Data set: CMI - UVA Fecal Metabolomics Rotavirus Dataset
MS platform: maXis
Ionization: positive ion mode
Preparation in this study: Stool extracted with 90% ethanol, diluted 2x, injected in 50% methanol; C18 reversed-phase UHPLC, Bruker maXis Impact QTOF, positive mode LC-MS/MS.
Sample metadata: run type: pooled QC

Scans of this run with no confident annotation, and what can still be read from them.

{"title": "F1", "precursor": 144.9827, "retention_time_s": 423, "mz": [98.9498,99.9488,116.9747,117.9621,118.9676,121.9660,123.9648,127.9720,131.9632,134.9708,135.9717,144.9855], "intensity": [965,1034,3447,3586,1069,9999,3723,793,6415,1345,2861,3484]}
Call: Ion formula probably C5H2N2NaS+. Some main peaks are unassigned, so the spectrum may be mixed.

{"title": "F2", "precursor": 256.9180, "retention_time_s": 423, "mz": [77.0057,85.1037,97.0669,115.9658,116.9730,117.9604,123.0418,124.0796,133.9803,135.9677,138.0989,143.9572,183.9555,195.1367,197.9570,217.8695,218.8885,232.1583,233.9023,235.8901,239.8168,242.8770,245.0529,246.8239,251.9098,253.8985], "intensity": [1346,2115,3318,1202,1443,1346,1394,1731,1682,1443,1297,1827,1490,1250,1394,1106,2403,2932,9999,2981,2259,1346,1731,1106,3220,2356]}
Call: Reads as inorganic or metal-containing ion. Estimated probability 0.65.

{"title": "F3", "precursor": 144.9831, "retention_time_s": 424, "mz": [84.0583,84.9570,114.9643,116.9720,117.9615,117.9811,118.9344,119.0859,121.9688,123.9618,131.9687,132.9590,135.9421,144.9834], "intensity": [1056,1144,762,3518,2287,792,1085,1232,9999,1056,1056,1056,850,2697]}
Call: Reads as inorganic or metal-containing ion. Estimated probability 0.80.

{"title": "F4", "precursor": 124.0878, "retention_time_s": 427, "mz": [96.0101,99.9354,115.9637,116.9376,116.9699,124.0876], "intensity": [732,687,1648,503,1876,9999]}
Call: Ion formula probably C6H10N3+. A better scan would help confirm this.

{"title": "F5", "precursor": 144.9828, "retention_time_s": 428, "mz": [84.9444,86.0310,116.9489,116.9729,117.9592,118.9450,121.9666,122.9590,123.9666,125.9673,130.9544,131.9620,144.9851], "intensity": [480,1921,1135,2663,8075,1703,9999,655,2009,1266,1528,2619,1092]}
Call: Reads as inorganic or metal-containing ion. A better scan would help confirm this. Estimated probability 0.78.

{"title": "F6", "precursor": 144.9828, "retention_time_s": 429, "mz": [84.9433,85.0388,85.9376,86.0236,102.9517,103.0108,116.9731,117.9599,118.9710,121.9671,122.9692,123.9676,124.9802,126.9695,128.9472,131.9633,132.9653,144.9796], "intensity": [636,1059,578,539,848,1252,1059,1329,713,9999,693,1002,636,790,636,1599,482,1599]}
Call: Reads as inorganic or metal-containing ion. Estimated probability 0.80.

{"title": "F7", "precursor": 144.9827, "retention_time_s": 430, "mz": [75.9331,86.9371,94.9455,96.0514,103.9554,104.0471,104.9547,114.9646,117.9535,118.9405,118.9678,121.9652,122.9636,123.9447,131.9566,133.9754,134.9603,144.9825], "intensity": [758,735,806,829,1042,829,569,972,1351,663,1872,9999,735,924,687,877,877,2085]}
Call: Reads as inorganic or metal-containing ion. Estimated probability 0.65.

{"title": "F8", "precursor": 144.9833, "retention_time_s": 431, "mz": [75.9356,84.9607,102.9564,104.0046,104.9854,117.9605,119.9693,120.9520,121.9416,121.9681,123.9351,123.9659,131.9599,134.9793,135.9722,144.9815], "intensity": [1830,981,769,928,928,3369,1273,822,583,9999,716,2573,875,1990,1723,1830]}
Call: Reads as inorganic or metal-containing ion. Estimated probability 0.80.

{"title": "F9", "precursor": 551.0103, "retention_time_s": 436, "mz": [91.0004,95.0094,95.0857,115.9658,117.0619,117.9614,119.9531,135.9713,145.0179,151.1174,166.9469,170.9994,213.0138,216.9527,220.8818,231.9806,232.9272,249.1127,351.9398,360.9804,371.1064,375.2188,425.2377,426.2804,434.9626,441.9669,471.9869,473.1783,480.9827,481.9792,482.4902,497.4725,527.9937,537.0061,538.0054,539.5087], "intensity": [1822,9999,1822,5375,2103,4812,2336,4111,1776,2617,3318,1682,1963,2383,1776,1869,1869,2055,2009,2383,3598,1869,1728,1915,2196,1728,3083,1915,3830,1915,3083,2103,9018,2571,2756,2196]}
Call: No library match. Formula: undetermined.

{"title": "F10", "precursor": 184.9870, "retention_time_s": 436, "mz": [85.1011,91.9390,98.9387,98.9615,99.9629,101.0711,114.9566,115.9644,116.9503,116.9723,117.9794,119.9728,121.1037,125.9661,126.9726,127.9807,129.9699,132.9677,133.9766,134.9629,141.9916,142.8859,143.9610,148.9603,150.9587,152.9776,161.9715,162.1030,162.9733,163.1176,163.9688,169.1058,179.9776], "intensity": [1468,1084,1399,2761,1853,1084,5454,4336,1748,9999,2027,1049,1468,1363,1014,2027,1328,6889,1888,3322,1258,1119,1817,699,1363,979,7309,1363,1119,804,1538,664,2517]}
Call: Reads as inorganic or metal-containing ion. Estimated probability 0.80.

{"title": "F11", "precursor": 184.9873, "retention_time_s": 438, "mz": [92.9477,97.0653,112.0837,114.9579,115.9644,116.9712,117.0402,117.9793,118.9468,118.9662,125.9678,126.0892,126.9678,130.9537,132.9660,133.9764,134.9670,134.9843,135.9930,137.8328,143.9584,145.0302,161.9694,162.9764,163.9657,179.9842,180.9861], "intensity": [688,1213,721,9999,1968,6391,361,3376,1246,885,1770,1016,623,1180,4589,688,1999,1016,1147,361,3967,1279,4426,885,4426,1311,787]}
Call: Reads as inorganic or metal-containing ion. Estimated probability 0.80.

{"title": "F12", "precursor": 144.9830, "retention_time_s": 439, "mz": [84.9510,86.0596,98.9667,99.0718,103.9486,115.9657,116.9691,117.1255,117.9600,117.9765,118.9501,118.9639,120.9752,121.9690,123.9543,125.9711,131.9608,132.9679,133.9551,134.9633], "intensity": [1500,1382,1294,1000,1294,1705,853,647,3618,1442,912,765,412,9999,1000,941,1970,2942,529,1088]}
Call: Reads as inorganic or metal-containing ion. Estimated probability 0.65.

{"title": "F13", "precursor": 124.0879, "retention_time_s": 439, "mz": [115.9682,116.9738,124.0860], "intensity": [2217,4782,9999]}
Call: Ion formula probably C6H10N3+.

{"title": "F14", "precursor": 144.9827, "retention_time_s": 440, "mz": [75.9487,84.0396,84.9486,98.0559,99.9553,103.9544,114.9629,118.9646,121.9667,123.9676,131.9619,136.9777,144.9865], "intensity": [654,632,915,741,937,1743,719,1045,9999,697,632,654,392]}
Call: Likely iron adduct ion: FeC3H7NO2+. Estimated probability 0.95.

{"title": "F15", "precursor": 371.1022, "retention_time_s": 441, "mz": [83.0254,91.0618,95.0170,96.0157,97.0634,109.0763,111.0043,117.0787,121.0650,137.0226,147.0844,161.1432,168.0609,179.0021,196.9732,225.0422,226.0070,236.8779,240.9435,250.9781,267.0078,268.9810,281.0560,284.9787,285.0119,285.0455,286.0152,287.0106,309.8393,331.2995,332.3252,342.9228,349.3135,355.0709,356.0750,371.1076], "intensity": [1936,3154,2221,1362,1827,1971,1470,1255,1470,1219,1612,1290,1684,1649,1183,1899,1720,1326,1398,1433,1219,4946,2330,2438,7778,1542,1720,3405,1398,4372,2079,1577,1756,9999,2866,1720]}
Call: Reads as siloxane background ion. A better scan would help confirm this. Estimated probability 0.93.
